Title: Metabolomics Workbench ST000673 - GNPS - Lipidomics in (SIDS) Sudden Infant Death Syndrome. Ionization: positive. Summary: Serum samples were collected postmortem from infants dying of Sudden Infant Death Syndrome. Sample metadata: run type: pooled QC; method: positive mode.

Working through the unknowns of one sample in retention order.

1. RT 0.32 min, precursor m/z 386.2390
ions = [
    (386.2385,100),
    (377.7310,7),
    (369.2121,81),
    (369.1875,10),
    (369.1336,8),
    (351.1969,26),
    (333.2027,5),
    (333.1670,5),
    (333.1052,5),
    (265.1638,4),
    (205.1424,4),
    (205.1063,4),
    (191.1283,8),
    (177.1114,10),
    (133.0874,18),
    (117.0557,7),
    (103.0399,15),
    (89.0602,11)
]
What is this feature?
Mass differences fit NH3 to 369.2121. Fragments with one fitting formula: 117.0557 C5H9O3+, 103.0399 C4H7O3+, 89.0602 C4H9O2+. No confident formula. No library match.

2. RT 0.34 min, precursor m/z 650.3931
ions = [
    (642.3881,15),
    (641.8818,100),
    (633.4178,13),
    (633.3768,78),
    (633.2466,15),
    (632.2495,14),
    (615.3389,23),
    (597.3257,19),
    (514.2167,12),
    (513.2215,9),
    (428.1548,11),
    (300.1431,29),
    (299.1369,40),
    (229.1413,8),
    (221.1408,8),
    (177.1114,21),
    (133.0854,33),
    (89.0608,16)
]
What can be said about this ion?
Fragments with one fitting formula: 89.0608 C4H9O2+. Commonly read as 89.0608 (polyethylene glycol unit), though other structures fit. No confident formula. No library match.

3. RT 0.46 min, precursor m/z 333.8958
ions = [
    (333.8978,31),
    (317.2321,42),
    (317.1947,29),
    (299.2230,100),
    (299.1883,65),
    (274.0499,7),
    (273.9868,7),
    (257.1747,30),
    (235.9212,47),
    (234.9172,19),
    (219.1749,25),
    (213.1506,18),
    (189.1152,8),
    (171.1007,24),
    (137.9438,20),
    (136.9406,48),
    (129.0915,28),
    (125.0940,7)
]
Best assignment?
Fragments with one fitting formula: 129.0915 C7H13O2+. No confident formula. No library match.
